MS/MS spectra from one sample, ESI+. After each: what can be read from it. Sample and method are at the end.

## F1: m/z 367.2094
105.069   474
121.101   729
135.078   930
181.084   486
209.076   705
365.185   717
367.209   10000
Ion formula probably C18H32NaO6+. A better scan would help confirm this. Confidence 0.77. It comes off at 243 s.
Peak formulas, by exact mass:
121.101 C9H13+
135.078 C7H12NaO+
367.209 C18H32NaO6+ precursor

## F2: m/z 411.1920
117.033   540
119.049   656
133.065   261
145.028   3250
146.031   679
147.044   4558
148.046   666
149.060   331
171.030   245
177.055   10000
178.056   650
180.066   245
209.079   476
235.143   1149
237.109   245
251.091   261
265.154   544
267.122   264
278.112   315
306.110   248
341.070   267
[M+H]+ of C23H26N2O5, probably COc1cc(C=CC(=O)NCCCCNC(=O)C=Cc2ccc(O)cc2)ccc1O. Likely class: Cinnamic acids and derivatives. Confidence 0.71. It comes off at 243 s.
Peak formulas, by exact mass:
117.033 C8H5O+
119.049 C8H7O+ (piece *C=Cc1ccc(O)cc1)
145.028 C9H5O2+
147.044 C9H7O2+ coumaroyl acylium
177.055 C10H9O3+ feruloyl acylium
235.143 C13H19N2O2+ (piece *NCCCCNC(=O)C=Cc1ccc(O)cc1)
265.154 C14H21N2O3+
Structure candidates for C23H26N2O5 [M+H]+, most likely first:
COc1cc(C=CC(=O)NCCCCNC(=O)C=Cc2ccc(O)cc2)ccc1O 0.71
Coumaroyl feruloylputrescine, COc1cc(C=CC(=O)N(CCCCN)C(=O)C=Cc2ccc(O)cc2)ccc1O 0.04
not listed 0.25

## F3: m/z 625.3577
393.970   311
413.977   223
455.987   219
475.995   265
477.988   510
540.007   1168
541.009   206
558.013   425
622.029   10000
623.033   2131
Ion formula probably C34H49N4O7+. A better scan would help confirm this. Much of the strong signal is not assigned to this ion. It comes off at 254 s.

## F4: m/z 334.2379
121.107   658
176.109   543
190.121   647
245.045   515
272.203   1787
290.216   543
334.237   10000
Ion formula probably C20H32NO3+. It comes off at 259 s.

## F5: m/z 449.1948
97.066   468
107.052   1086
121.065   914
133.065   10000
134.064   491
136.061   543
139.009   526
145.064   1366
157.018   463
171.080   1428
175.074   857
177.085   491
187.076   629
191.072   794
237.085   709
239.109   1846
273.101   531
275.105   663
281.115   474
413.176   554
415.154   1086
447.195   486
Likely formula C27H28O6 ([M+H]+, ion C27H29O6+). Confidence 0.85. It comes off at 265 s.
Peak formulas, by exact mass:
97.066 C6H9O+
121.065 C8H9O+
133.065 C9H9O+
145.064 C10H9O+
171.080 C12H11O+
175.074 C11H11O2+
187.076 C12H11O2+
191.072 C11H11O3+
239.109 C16H15O2+
275.105 C19H15O2+
413.176 C27H25O4+ (2 H2O lost)
415.154 C26H23O5+ (CH6O lost)

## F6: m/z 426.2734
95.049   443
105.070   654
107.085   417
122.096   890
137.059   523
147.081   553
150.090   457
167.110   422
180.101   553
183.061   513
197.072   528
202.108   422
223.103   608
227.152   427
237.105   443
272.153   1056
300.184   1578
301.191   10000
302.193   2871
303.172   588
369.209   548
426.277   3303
Ion formula probably C25H36N3O3+. Confidence 0.69. It comes off at 267 s.
Peak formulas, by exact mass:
95.049 C6H7O+
105.070 C8H9+
107.085 C8H11+
122.096 C8H12N+
147.081 C10H11O+
180.101 C10H14NO2+
301.191 C18H25N2O2+
303.172 C17H23N2O3+
426.277 C25H36N3O3+ precursor

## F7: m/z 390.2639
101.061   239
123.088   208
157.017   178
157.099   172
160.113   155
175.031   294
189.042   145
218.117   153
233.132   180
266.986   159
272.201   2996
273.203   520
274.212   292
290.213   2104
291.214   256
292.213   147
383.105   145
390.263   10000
Likely formula C23H35NO4 ([M+H]+, ion C23H36NO4+). Confidence 0.78. It comes off at 269 s.
Peak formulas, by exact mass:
101.061 C5H9O2+
160.113 C11H14N+
218.117 C13H16NO2+
272.201 C18H26NO+
290.213 C18H28NO2+
390.263 C23H36NO4+ precursor

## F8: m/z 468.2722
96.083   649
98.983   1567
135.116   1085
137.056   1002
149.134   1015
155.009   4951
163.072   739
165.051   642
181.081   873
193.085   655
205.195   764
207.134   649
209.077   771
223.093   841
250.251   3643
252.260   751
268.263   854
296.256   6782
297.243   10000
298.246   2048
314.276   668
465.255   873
A weak lead: LPS O-15:1, C21H42NO8P, [M+H]+. Confidence 0.76. It comes off at 370 s.
Peak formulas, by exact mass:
98.983 H4O4P+
135.116 C10H15+
149.134 C11H17+
205.195 C15H25+
250.251 C17H32N+
268.263 C17H34NO+
296.256 C18H34NO2+
297.243 C18H33O3+

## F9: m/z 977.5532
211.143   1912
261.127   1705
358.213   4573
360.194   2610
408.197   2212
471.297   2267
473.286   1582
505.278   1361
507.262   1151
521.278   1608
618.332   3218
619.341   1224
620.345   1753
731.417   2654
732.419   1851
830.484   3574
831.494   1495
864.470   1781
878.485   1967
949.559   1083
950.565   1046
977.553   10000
Tentatively Cyclolinopeptide E, CCC(C)C1NC(=O)C(Cc2ccccc2)NC(=O)C(C(C)CC)NC(=O)C2CCCN2C(=O)C(Cc2ccccc2)NC(=O)C(C(C)C)NC(=O)C(C(C)CC)NC(=O)C(CC[S+](C)[O-])NC1=O or a related isomer (C51H76N8O9S, [M+H]+). Likely class: Carboxylic acids and derivatives. Confidence 0.52. It comes off at 374 s.
Peak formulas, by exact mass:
878.485 C46H68N7O8S+ (C5H9NO lost)
949.559 C50H77N8O8S+ (CO lost)
977.553 C51H77N8O9S+ precursor
Structure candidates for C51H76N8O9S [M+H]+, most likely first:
CCC(C)C1N=C(O)C(Cc2ccccc2)N=C(O)C(CC(C)C)N=C(O)C2CCCN2C(=O)C(Cc2ccccc2)N=C(O)C(C(C)C)N=C(O)C(CC(C)C)N=C(O)C(CC[S+](C)[O-])N=C1O 0.30
Cyclolinopeptide E, CCC(C)C1NC(=O)C(Cc2ccccc2)NC(=O)C(C(C)CC)NC(=O)C2CCCN2C(=O)C(Cc2ccccc2)NC(=O)C(C(C)C)NC(=O)C(C(C)CC)NC(=O)C(CC[S+](C)[O-])NC1=O 0.10
not listed 0.60

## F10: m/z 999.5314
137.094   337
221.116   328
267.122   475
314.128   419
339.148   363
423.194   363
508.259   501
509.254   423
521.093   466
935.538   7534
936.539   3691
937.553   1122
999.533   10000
Tentatively Cyclolinopeptide E, CCC(C)C1NC(=O)C(Cc2ccccc2)NC(=O)C(C(C)CC)NC(=O)C2CCCN2C(=O)C(Cc2ccccc2)NC(=O)C(C(C)C)NC(=O)C(C(C)CC)NC(=O)C(CC[S+](C)[O-])NC1=O or a related isomer (C51H76N8O9S, [M+Na]+). Likely class: Carboxylic acids and derivatives. Confidence 0.51. It comes off at 375 s.
Peak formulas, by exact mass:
137.094 C7H14NaO+
937.553 C50H74N8NaO8+ (CH2OS lost)
999.533 C51H76N8NaO9S+ precursor
Structure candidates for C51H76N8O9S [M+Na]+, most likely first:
CCC(C)C1N=C(O)C(Cc2ccccc2)N=C(O)C(CC(C)C)N=C(O)C2CCCN2C(=O)C(Cc2ccccc2)N=C(O)C(C(C)C)N=C(O)C(CC(C)C)N=C(O)C(CC[S+](C)[O-])N=C1O 0.30
Cyclolinopeptide E, CCC(C)C1NC(=O)C(Cc2ccccc2)NC(=O)C(C(C)CC)NC(=O)C2CCCN2C(=O)C(Cc2ccccc2)NC(=O)C(C(C)C)NC(=O)C(C(C)CC)NC(=O)C(CC[S+](C)[O-])NC1=O 0.10
not listed 0.60

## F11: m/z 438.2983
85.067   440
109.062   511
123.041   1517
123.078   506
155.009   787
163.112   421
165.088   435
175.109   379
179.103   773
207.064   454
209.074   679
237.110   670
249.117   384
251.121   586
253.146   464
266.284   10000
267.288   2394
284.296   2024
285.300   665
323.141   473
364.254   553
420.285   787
Likely the lipid LPE O-16:1 (C21H44NO6P, [M+H]+). A better scan would help confirm this. Confidence 0.71. It comes off at 399 s.
Peak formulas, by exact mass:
163.112 C11H15O+
266.284 C18H36N+
284.296 C18H38NO+
420.285 C21H43NO5P+ (H2O lost)

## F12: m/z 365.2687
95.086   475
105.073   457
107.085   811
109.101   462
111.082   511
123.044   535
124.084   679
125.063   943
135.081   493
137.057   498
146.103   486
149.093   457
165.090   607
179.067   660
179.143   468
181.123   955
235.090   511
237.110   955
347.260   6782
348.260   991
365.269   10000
Likely formula C22H36O4 ([M+H]+, ion C22H37O4+). A better scan would help confirm this. Confidence 0.86. It comes off at 402 s.
Peak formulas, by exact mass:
95.086 C7H11+
107.085 C8H11+
109.101 C8H13+
135.081 C9H11O+
165.090 C10H13O2+
179.143 C12H19O+
181.123 C11H17O2+
347.260 C22H35O3+ (H2O lost)
365.269 C22H37O4+ precursor
Structure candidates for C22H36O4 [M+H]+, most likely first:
2,4-dihydroxy-6-pentadecylbenzoic acid, CCCCCCCCCCCCCCCc1cc(O)cc(O)c1C(=O)O 0.30
3-(3,7-dimethyloctyl)-2,4-dihydroxy-6-pentylbenzoic acid, CCCCCc1cc(O)c(CCC(C)CCCC(C)C)c(O)c1C(=O)O 0.10
not listed 0.60

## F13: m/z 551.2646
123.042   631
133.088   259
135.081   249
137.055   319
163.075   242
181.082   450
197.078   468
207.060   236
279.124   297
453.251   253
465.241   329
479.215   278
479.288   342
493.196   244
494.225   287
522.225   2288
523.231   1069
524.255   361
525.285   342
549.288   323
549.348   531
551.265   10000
Ion formula probably C33H35N4O4+. Likely class: Tetrapyrroles and derivatives. A better scan would help confirm this. Confidence 0.71. It comes off at 423 s.
Peak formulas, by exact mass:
135.081 C9H11O+
163.075 C10H11O2+
279.124 C16H15N4O+
524.255 C32H34N3O4+ (HCN lost)
551.265 C33H35N4O4+ precursor
Structure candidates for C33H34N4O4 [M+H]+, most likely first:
CCCC1=C(C)c2cc3nc(cc4[nH]c(cc5[nH]c6c(c1n2)C(=O)OC(=O)c6c5C)C(CC)C4C)C(C(C)=O)=C3C 0.12
CCC1=C(C)C2=NC1=CC1=NC3=C(C(=O)OC(=O)C3=C1C)C1=NC(=CC3=NC(=C2)C(CC)=C3C)C(C)C1CCCO (in silico) 0.03
not listed 0.85

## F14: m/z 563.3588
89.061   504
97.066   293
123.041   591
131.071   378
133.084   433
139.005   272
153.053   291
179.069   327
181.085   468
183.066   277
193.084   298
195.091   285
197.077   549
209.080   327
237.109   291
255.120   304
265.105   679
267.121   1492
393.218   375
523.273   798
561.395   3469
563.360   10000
Low-mass fragments fit 97.066 C6H9O+, 89.061 C4H9O2+. No confident formula. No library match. It comes off at 433 s.

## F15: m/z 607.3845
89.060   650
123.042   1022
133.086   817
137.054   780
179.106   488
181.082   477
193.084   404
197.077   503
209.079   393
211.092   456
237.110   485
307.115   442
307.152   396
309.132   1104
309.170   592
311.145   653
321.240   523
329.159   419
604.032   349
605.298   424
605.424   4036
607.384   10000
Low-mass fragments fit 89.060 C4H9O2+. Often a marker: 89.060 (polyethylene glycol unit); isomers are possible. No confident formula. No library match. It comes off at 433 s.

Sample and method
Source: Ceratotherium simum simum
Acquired on: maXis
Preparation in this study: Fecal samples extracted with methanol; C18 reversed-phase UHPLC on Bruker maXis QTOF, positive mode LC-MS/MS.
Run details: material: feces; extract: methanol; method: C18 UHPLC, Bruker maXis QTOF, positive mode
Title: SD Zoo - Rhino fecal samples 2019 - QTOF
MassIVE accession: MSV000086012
